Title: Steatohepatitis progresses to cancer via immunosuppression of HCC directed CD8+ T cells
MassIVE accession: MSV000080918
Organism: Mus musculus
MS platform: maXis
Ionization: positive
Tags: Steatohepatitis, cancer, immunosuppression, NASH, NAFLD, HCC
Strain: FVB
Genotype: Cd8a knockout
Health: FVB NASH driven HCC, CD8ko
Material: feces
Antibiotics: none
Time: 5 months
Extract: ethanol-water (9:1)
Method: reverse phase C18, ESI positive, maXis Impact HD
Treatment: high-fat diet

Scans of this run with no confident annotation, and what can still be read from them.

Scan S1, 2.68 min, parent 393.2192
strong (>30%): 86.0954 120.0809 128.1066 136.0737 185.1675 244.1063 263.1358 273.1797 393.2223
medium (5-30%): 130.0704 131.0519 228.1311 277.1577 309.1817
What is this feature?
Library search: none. No confident formula. Fragments with one fitting formula: 120.0809 C8H10N+, 86.0954 C5H12N+. Often a marker: 120.0809 (phenylalanine immonium), 86.0954 (leucine or isoleucine immonium); isomers are possible.

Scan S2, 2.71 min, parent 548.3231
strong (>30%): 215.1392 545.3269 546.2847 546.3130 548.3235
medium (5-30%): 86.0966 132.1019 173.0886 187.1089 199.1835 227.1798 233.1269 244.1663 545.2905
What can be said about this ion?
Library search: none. No confident formula. Fragments with one fitting formula: 86.0966 C5H12N+. Often a marker: 86.0966 (leucine or isoleucine immonium); isomers are possible.

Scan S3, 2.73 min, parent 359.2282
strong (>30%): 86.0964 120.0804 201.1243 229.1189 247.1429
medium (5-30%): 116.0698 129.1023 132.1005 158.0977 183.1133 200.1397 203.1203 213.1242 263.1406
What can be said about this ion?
Likely formula C16H30N4O5 ([M+H]+, ion C16H31N4O5+). Estimated probability 0.77.
Assigned peaks: 86.0964 = C5H12N+; 116.0698 = C5H10NO2+; 120.0804 = C8H10N+; 129.1023 = C6H13N2O+; 158.0977 = C11H12N+; 183.1133 = C9H15N2O2+; 200.1397 = C9H18N3O2+; 201.1243 = C9H17N2O3+; 213.1242 = C10H17N2O3+; 229.1189 = C10H17N2O4+; 247.1429 = C14H19N2O2+; 263.1406 = C14H19N2O3+
Ranked candidates for C16H30N4O5 [M+H]+: 7% Leu-Asn-Leu, CC(C)CC(N)C(=O)NC(CC(N)=O)C(=O)NC(CC(C)C)C(=O)O; 6% Leu-Asn-Ile, CCC(C)C(NC(=O)C(CC(N)=O)NC(=O)C(N)CC(C)C)C(=O)O; 5% CC(C)CC(NC(=O)C(N)CCCCNC(=O)CCC(=O)O)C(N)=O (in silico); 82% none of these

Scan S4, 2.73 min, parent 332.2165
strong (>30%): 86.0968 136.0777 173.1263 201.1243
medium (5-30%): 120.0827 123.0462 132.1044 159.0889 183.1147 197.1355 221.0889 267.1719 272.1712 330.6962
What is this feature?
Ion formula C15H30N3O5+; adduct and structure open. This scan alone may not settle the call. Some main peaks are unassigned, so the spectrum may be mixed.

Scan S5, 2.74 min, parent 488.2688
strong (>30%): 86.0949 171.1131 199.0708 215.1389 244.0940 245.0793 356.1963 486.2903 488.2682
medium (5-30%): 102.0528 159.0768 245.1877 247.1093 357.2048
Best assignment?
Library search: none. No confident formula.

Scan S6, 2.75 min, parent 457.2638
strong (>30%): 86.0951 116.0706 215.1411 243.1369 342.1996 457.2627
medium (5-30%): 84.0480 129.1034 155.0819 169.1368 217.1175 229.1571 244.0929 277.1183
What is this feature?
Tentative composition C21H37N4O7+. This scan alone may not settle the call. Estimated probability 0.70.
Assigned peaks: 116.0706 = C5H10NO2+; 129.1034 = C6H13N2O+; 155.0819 = C7H11N2O2+; 215.1411 = C10H19N2O3+; 217.1175 = C9H17N2O4+; 244.0929 = C9H14N3O5+; 457.2627 = C21H37N4O7+ (precursor)

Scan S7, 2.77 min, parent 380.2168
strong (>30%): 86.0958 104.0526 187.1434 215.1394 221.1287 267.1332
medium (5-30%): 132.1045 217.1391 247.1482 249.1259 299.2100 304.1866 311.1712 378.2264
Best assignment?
Likely formula C19H29N3O5 ([M+H]+, ion C19H30N3O5+). This scan alone may not settle the call. Estimated probability 0.75.
Assigned peaks: 86.0958 = C5H12N+; 187.1434 = C9H19N2O2+; 215.1394 = C10H19N2O3+; 221.1287 = C12H17N2O2+; 267.1332 = C13H19N2O4+; 304.1866 = C13H26N3O5+
Ranked candidates for C19H29N3O5 [M+H]+: 15% Thr-Ile-Phe, CCC(C)C(NC(=O)C(N)C(C)O)C(=O)NC(Cc1ccccc1)C(=O)O; 7% Thr-Leu-Phe, CC(C)CC(NC(=O)C(N)C(C)O)C(=O)NC(Cc1ccccc1)C(=O)O; 3% Leu-Thr-Phe, CC(C)CC(N)C(=O)NC(C(=O)NC(Cc1ccccc1)C(=O)O)C(C)O; 75% none of these

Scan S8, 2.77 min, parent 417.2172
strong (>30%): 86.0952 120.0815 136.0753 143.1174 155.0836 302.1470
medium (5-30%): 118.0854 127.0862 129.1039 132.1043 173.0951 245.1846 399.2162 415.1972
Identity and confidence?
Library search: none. No confident formula. Fragments with one fitting formula: 120.0815 C8H10N+, 118.0854 C5H12NO2+, 86.0952 C5H12N+. Often a marker: 120.0815 (phenylalanine immonium), 86.0952 (leucine or isoleucine immonium); isomers are possible.
